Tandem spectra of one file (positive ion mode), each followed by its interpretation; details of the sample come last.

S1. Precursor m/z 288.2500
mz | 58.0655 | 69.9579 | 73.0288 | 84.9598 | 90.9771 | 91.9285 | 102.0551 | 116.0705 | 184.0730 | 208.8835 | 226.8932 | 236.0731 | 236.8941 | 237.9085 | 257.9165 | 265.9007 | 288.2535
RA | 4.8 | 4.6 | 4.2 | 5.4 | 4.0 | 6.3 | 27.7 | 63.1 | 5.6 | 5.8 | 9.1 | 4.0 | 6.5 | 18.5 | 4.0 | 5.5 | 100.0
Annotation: By mass alone: 73.0288 C3H5O2+, 58.0655 C3H8N+. Observed at 5.0 min.

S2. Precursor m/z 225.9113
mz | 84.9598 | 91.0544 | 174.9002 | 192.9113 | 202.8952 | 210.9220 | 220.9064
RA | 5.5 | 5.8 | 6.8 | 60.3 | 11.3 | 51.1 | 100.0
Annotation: Likely inorganic or metal-containing ion. Observed at 5.1 min.

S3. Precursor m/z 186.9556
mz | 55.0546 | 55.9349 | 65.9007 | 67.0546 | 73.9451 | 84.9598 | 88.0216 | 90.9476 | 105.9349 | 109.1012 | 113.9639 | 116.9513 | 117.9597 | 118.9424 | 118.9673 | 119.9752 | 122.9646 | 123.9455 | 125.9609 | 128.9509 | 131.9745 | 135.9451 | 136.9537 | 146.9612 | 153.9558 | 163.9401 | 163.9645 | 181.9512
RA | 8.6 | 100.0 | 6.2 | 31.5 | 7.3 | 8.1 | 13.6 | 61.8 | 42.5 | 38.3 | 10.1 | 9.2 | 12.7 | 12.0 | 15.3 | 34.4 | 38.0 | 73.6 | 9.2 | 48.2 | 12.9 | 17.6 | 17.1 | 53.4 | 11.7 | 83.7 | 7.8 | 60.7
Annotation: Likely inorganic or metal-containing ion. Observed at 5.1 min.

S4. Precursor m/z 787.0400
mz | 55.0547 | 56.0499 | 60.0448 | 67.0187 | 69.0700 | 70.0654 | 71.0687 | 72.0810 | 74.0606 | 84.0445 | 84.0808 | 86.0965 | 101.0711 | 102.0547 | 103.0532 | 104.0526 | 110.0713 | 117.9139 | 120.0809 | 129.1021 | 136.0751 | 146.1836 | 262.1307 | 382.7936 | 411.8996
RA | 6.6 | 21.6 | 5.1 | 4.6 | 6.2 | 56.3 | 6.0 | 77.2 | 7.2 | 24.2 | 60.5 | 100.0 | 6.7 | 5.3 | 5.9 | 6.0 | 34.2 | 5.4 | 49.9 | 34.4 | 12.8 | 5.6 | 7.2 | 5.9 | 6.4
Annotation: By mass alone: 129.1021 C6H13N2O+, 120.0809 C8H10N+, 110.0713 C5H8N3+, 102.0547 C4H8NO2+, 101.0711 C4H9N2O+, 86.0965 C5H12N+, 84.0808 C5H10N+, 84.0445 C4H6NO+, 74.0606 C3H8NO+, 72.0810 C4H10N+, 70.0654 C4H8N+, 69.0700 C5H9+, 60.0448 C2H6NO+, 56.0499 C3H6N+, 55.0547 C4H7+. Often a marker: 120.0809 (phenylalanine immonium), 110.0713 (histidine immonium), 86.0965 (leucine or isoleucine immonium); isomers are possible. Observed at 5.1 min.

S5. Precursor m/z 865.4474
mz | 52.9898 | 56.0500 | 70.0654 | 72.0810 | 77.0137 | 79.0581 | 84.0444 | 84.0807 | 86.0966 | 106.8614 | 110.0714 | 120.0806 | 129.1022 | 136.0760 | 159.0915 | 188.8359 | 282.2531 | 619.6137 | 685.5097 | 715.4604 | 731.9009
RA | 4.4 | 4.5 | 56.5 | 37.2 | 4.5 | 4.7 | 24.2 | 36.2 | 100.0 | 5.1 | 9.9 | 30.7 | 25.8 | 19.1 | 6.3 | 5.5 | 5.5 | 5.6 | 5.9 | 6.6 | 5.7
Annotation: By mass alone: 159.0915 C10H11N2+, 136.0760 C8H10NO+, 129.1022 C6H13N2O+, 120.0806 C8H10N+, 110.0714 C5H8N3+, 86.0966 C5H12N+, 84.0807 C5H10N+, 84.0444 C4H6NO+, 72.0810 C4H10N+, 70.0654 C4H8N+. Often a marker: 136.0760 (tyrosine immonium), 120.0806 (phenylalanine immonium), 86.0966 (leucine or isoleucine immonium); isomers are possible. Observed at 5.2 min.

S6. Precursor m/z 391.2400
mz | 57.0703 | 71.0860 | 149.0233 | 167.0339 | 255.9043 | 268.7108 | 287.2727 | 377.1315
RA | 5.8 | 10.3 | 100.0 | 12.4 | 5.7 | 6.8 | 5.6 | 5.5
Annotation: By mass alone: 71.0860 C5H11+, 57.0703 C4H9+. Observed at 5.3 min.

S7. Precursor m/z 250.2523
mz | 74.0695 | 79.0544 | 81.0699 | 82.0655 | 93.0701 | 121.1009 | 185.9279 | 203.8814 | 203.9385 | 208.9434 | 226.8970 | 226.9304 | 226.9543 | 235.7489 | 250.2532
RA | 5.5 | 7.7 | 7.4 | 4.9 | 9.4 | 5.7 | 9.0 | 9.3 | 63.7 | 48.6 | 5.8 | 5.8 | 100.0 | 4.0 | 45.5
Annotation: Ion formula probably C17H32N+. This spectrum alone may not be enough to confirm it. Much of the strong signal is not assigned to this ion. Observed at 5.4 min.

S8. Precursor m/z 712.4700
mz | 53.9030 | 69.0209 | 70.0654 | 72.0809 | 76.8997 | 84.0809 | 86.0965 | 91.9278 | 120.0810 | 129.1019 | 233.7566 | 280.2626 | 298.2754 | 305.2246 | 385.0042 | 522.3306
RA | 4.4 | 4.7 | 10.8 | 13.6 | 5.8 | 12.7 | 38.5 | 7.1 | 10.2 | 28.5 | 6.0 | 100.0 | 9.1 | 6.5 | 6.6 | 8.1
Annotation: By mass alone: 129.1019 C6H13N2O+, 120.0810 C8H10N+, 86.0965 C5H12N+, 84.0809 C5H10N+, 72.0809 C4H10N+, 70.0654 C4H8N+. Often a marker: 86.0965 (leucine or isoleucine immonium); isomers are possible. Observed at 5.5 min.

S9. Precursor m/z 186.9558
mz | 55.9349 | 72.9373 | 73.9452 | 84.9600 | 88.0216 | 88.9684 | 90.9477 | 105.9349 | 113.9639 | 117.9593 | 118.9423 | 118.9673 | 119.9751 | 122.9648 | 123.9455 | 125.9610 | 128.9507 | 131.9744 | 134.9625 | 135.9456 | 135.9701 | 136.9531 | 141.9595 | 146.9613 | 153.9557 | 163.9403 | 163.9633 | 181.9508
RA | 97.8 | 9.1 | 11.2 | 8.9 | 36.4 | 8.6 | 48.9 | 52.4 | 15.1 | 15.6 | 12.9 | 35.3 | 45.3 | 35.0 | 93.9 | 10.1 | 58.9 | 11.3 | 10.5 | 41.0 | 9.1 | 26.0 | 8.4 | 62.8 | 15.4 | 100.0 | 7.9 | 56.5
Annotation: Likely inorganic or metal-containing ion. Observed at 5.6 min.

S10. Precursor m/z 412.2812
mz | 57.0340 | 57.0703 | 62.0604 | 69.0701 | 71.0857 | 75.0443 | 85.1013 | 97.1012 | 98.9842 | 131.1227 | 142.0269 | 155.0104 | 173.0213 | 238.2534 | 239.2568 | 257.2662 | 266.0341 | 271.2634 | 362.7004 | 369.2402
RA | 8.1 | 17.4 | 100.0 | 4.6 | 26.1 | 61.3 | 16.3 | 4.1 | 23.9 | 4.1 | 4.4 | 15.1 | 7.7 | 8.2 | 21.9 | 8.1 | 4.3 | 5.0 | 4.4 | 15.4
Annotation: Likely the lipid LPE O-14:0 (C19H42NO6P, [M+H]+). Observed at 5.7 min.
Peak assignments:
  57.0340: C3H5O+
  57.0703: C4H9+
  62.0604: C2H8NO+
  69.0701: C5H9+
  71.0857: C5H11+
  75.0443: C3H7O2+
  85.1013: C6H13+
  97.1012: C7H13+
  98.9842: H4O4P+
  142.0269: C2H9NO4P+
  155.0104: C3H8O5P+
  173.0213: C3H10O6P+
  238.2534: C16H32N+
  271.2634: C17H35O2+
  369.2402: C17H38O6P+ loss of C2H5N

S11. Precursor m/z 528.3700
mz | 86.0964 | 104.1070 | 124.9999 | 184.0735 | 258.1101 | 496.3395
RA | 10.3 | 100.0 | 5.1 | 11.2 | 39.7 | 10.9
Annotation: By mass alone: 104.1070 C5H14NO+, 86.0964 C5H12N+. Often a marker: 104.1070 (choline); isomers are possible. Observed at 5.7 min.

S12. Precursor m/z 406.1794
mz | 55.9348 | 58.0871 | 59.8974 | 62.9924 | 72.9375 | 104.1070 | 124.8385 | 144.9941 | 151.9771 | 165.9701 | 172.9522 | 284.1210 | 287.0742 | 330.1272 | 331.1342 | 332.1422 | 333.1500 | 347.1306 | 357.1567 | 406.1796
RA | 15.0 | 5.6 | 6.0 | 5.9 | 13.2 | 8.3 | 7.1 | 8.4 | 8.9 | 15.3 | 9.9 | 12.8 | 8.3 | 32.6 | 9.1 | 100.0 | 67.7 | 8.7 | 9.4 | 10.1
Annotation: Reads as iron adduct ion (FeC18H37NO3Cl+). Observed at 5.8 min.

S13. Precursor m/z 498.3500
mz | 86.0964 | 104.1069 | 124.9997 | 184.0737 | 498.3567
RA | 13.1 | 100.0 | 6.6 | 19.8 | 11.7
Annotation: By mass alone: 104.1069 C5H14NO+, 86.0964 C5H12N+. Often a marker: 104.1069 (choline); isomers are possible. Observed at 5.8 min.

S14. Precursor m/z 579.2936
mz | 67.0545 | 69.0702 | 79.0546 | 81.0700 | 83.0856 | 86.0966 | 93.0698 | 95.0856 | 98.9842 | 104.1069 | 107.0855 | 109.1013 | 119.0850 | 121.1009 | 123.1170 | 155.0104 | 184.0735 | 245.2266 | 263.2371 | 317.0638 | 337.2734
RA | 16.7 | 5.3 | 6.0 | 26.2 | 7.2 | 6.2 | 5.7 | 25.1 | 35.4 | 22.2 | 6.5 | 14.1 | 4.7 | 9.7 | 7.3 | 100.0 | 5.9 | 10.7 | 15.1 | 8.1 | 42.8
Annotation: Ion formula probably C27H48O11P+. Observed at 6.0 min.
Peak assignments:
  67.0545: C5H7+
  69.0702: C5H9+
  79.0546: C6H7+
  81.0700: C6H9+
  83.0856: C6H11+
  93.0698: C7H9+
  95.0856: C7H11+
  98.9842: H4O4P+
  107.0855: C8H11+
  109.1013: C8H13+
  119.0850: C9H11+
  121.1009: C9H13+
  123.1170: C9H15+
  155.0104: C3H8O5P+
  245.2266: C18H29+
  263.2371: C18H31O+
  317.0638: C9H18O10P+
  337.2734: C21H37O3+

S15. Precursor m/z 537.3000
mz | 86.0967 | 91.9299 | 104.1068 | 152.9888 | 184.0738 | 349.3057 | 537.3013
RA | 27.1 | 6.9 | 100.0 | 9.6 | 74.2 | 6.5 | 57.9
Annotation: By mass alone: 104.1068 C5H14NO+, 86.0967 C5H12N+. Often a marker: 104.1068 (choline); isomers are possible. Observed at 6.1 min.

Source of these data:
Organism or sample type: Mus musculus
Acquired on: Q Exactive
Extract: methanol-water (1:1)
Material: stomach
Method: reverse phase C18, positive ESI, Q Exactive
Data set: ABX 3D Mouse Plates 1-16
Keywords: 3DMouse
Accession: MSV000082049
